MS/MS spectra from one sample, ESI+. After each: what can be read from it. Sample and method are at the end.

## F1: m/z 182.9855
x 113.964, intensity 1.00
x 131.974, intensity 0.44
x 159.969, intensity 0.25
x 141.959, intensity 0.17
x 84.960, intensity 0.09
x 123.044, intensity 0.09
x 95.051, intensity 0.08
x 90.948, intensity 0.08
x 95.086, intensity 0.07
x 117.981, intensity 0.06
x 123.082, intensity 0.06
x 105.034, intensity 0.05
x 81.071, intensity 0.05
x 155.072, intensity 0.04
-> Likely inorganic or metal-containing ion. Observed at 3.6 min.

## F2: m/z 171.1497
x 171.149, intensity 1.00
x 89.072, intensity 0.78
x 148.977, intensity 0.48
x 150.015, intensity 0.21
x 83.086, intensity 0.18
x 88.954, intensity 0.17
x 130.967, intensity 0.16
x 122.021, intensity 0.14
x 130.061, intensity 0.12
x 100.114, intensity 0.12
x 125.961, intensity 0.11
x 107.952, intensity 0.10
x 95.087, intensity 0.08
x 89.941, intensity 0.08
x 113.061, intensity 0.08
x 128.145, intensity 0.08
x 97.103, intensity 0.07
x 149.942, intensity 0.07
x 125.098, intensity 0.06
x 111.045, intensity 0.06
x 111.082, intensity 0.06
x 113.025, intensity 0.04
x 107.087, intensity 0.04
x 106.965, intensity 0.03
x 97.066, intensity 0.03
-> Ion C9H19N2O+, likely [M+H]+ of C9H18N2O; structure open. Observed at 3.6 min.

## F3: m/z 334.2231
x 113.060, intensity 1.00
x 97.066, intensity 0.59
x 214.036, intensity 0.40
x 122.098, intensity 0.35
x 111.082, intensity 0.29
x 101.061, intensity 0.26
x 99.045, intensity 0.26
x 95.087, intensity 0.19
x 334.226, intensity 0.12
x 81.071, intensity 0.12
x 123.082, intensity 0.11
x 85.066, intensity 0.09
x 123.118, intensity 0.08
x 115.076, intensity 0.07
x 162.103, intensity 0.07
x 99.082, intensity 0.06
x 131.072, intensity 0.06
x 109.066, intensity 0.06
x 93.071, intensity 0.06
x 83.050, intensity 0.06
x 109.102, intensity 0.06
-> Tentative composition C16H32NO6+. This scan alone may not settle the call. Observed at 3.6 min.

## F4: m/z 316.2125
x 102.092, intensity 1.00
x 316.212, intensity 0.75, label precursor
x 123.117, intensity 0.53
x 212.201, intensity 0.36, label C13H26NO+ (loss of C3H4O4)
x 225.047, intensity 0.30
x 149.061, intensity 0.19, label C9H9O2+ (loss of C7H21NO3)
x 81.071, intensity 0.12
x 243.057, intensity 0.10
x 115.040, intensity 0.09, label C5H7O3+
x 113.061, intensity 0.08, label C6H9O2+
x 216.125, intensity 0.07
x 253.181, intensity 0.07, label C15H25O3+ (loss of CH5NO2)
x 150.065, intensity 0.07
x 84.082, intensity 0.07
x 125.098, intensity 0.06
x 111.045, intensity 0.06, label C6H7O2+
x 299.191, intensity 0.06
x 95.086, intensity 0.06, label C7H11+
x 250.941, intensity 0.06
x 135.081, intensity 0.06, label C9H11O+ (loss of C7H19NO4)
x 244.956, intensity 0.06
x 202.108, intensity 0.05, label C9H16NO4+ (loss of C7H14O)
x 198.245, intensity 0.05
x 77.949, intensity 0.05
x 77.021, intensity 0.04
-> Tentative composition C16H30NO5+. Observed at 3.7 min.

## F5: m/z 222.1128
x 87.045, intensity 1.00, label C4H7O2+ (loss of C8H9NO)
x 222.112, intensity 0.47, label precursor
x 155.975, intensity 0.29
x 119.049, intensity 0.24, label C8H7O+ (loss of C4H9NO2)
x 200.975, intensity 0.22
x 178.122, intensity 0.18, label C11H16NO+ (loss of CO2)
x 177.956, intensity 0.14
x 149.023, intensity 0.12, label C8H5O3+ (loss of C4H11N)
x 113.965, intensity 0.11
x 89.060, intensity 0.11
x 156.985, intensity 0.10
x 163.041, intensity 0.10
x 91.056, intensity 0.10
x 159.971, intensity 0.10
x 135.046, intensity 0.09
x 141.960, intensity 0.08
-> Tentative composition C12H16NO3+. Observed at 3.7 min.

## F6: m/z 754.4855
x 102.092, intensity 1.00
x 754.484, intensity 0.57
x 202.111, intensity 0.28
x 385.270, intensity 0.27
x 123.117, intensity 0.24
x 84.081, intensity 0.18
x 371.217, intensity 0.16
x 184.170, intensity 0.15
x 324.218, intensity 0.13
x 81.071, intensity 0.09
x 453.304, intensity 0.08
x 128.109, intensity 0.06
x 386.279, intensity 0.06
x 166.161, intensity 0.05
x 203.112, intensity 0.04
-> Fragments with one fitting formula: 102.092 C5H12NO+, 84.081 C5H10N+, 81.071 C6H9+. Commonly read as 84.081 (lysine or pipecolate immonium), though other structures fit. Tentative formulas, best first: C39H68N3O11+ 0.09. Observed at 3.7 min.

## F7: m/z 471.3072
x 102.092, intensity 1.00, label C5H12NO+
x 471.307, intensity 0.37, label precursor
x 123.117, intensity 0.16
x 103.095, intensity 0.07
x 81.070, intensity 0.06, label C6H9+
x 84.081, intensity 0.06, label C5H10N+
x 128.107, intensity 0.04, label C7H14NO+
-> Tentative composition C24H43N2O7+. Observed at 3.8 min.

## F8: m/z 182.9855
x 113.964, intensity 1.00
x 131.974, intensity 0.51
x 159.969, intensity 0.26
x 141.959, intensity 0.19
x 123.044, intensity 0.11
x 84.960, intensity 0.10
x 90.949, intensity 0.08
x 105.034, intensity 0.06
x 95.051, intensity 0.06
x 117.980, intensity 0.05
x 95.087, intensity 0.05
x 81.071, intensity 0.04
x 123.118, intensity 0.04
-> Likely inorganic or metal-containing ion. Observed at 3.9 min.

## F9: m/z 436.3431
x 149.023, intensity 1.00, label C8H5O3+
x 167.036, intensity 0.14
x 150.028, intensity 0.08
x 338.239, intensity 0.06
x 97.066, intensity 0.04
x 123.120, intensity 0.04
-> Ion C26H46NO4+, likely [M+NH4]+ of C26H42O4; structure open. Likely class: Benzene and substituted derivatives. Observed at 3.9 min.
Ranked candidates for C26H42O4 [M+NH4]+: Dinonyl phthalate, CCCCCCCCCOC(=O)c1ccccc1C(=O)OCCCCCCCCC: 10%; dinonan-2-yl benzene-1,3-dicarboxylate, CCCCCCCC(C)OC(=O)c1cccc(C(=O)OC(C)CCCCCCC)c1: 3%; Di(2,6-dimethyl-4-heptyl) phthalate, CC(C)CC(CC(C)C)OC(=O)c1ccccc1C(=O)OC(CC(C)C)CC(C)C: 3%; not listed: 84%

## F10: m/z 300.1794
x 123.117, intensity 1.00
x 168.138, intensity 0.57, label C10H18NO+ (loss of C5H8O4)
x 81.071, intensity 0.19
x 169.144, intensity 0.08
x 102.057, intensity 0.08
x 124.122, intensity 0.08
x 95.087, intensity 0.07
x 99.046, intensity 0.07
x 138.129, intensity 0.07, label C9H16N+ (loss of C6H10O5)
x 86.061, intensity 0.04, label C4H8NO+
-> Tentative composition C15H26NO5+. This scan alone may not settle the call. Observed at 3.9 min.

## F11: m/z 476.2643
x 119.086, intensity 1.00, label C9H11+
x 135.082, intensity 0.51
x 107.086, intensity 0.20, label C8H11+
x 133.067, intensity 0.17
x 151.077, intensity 0.17
x 129.056, intensity 0.09, label C6H9O3+
x 147.066, intensity 0.06, label C6H11O4+
x 431.213, intensity 0.06
x 279.125, intensity 0.06, label C15H19O5+ (loss of C9H20NNaO2)
x 83.050, intensity 0.05, label C5H7O+
x 120.090, intensity 0.05
x 476.271, intensity 0.04
x 123.082, intensity 0.04, label C8H11O+
x 163.040, intensity 0.04, label C9H7O3+
x 97.066, intensity 0.04, label C6H9O+
-> Tentative composition C24H39NNaO7+. This ion alone may not settle the call. Observed at 3.9 min.

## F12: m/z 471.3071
x 102.092, intensity 1.00, label C5H12NO+
x 471.306, intensity 0.40, label precursor
x 123.117, intensity 0.16
x 103.095, intensity 0.07
x 84.081, intensity 0.05, label C5H10N+
x 81.071, intensity 0.05, label C6H9+
-> Tentative composition C24H43N2O7+. Observed at 3.9 min.

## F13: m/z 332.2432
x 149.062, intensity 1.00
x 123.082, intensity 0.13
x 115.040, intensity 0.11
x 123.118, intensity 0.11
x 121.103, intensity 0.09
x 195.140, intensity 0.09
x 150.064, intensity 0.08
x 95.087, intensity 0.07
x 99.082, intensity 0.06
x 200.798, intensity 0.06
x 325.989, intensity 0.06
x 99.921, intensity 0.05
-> Tentative composition C17H34NO5+. This ion alone may not settle the call. Much of the strong signal is not assigned to this ion. Observed at 3.9 min.

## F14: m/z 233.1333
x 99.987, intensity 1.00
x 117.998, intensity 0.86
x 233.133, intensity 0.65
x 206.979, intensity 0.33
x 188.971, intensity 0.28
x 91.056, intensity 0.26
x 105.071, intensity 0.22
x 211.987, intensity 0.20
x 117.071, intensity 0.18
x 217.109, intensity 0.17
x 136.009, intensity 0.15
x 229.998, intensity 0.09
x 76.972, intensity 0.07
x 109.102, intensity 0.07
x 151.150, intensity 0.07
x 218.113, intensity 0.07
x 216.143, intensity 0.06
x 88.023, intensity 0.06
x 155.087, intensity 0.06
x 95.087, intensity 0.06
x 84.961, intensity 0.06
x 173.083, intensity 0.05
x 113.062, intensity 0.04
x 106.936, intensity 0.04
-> Composition C18H17+; not identified further. This scan alone may not settle the call. Much of the strong signal is not assigned to this ion. Observed at 3.9 min.

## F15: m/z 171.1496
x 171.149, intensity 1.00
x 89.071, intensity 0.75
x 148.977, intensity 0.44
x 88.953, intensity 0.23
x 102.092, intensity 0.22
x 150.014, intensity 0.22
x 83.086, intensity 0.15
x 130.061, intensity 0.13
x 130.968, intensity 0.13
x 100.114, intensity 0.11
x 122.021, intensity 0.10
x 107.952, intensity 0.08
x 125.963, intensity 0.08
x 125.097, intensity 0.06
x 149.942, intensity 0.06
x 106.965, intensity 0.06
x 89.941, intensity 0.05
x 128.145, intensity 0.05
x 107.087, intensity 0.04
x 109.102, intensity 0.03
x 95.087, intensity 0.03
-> Ion C9H19N2O+, likely [M+H]+ of C9H18N2O; structure open. Observed at 3.9 min.

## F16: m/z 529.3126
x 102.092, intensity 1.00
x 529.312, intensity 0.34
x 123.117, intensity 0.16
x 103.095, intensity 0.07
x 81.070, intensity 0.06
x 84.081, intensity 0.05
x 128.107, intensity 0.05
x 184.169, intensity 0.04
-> Fragments with one fitting formula: 102.092 C5H12NO+, 84.081 C5H10N+, 81.070 C6H9+. Tentative formulas, best first: C26H45N2O9+ 0.41. Observed at 4.0 min.

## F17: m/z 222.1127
x 149.023, intensity 1.00, label C8H5O3+ (loss of C4H11N)
x 222.113, intensity 0.84, label precursor
x 119.049, intensity 0.40, label C8H7O+ (loss of C4H9NO2)
x 178.123, intensity 0.35, label C11H16NO+ (loss of CO2)
x 155.975, intensity 0.30
x 200.972, intensity 0.27
x 177.959, intensity 0.25
x 113.965, intensity 0.18
x 163.039, intensity 0.18, label C9H7O3+ (loss of C3H9N)
x 89.061, intensity 0.14
x 159.971, intensity 0.14
x 156.985, intensity 0.13
x 141.961, intensity 0.12
x 135.046, intensity 0.10
x 91.056, intensity 0.09
x 165.056, intensity 0.08
x 131.976, intensity 0.05
x 93.071, intensity 0.05, label C7H9+ (loss of C5H7NO3)
x 163.077, intensity 0.04
x 121.102, intensity 0.04, label C9H13+ (loss of C3H3NO3)
x 107.087, intensity 0.04, label C8H11+ (loss of C4H5NO3)
-> Tentative composition C12H16NO3+. Observed at 4.0 min.

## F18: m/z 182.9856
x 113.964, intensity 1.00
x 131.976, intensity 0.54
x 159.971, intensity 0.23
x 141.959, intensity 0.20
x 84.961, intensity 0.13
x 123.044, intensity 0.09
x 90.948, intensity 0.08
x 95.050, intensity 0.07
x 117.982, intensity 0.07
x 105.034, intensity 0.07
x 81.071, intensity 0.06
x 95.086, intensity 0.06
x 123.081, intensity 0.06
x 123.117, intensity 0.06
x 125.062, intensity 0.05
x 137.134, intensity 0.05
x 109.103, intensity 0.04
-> Likely inorganic or metal-containing ion. Observed at 4.0 min.

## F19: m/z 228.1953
x 95.086, intensity 1.00, label C7H11+ (loss of C6H15NO2)
x 109.102, intensity 0.71, label C8H13+ (loss of C5H13NO2)
x 175.151, intensity 0.58
x 81.070, intensity 0.44, label C6H9+ (loss of C7H17NO2)
x 83.087, intensity 0.40
x 212.069, intensity 0.37
x 193.159, intensity 0.30, label C13H21O+ (loss of H2O + NH3)
x 97.102, intensity 0.28, label C7H13+ (loss of C6H13NO2)
x 133.103, intensity 0.21
x 115.077, intensity 0.20
x 97.066, intensity 0.17
x 147.119, intensity 0.15
x 119.087, intensity 0.13
x 137.098, intensity 0.12
x 176.153, intensity 0.11
x 111.081, intensity 0.09, label C7H11O+ (loss of C6H15NO)
x 189.115, intensity 0.08
x 93.071, intensity 0.08, label C7H9+ (loss of C6H17NO2)
x 151.149, intensity 0.08, label C11H19+ (loss of C2H7NO2)
x 121.103, intensity 0.07, label C9H13+ (loss of C4H13NO2)
x 123.118, intensity 0.07
x 84.961, intensity 0.07
x 123.082, intensity 0.06
x 148.088, intensity 0.06
x 85.066, intensity 0.06, label C5H9O+ (loss of C8H17NO)
x 96.090, intensity 0.06
x 211.171, intensity 0.05
x 135.118, intensity 0.05
-> Composition C13H26NO2+; not identified further. This scan alone may not settle the call. Observed at 4.0 min.

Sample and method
Listed for the study as a whole: Homo sapiens, environmental samples
Acquired on: Orbitrap (Q-Exactive)
Preparation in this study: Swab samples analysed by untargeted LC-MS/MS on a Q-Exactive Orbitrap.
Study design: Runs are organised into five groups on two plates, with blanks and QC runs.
Material: swab
MassIVE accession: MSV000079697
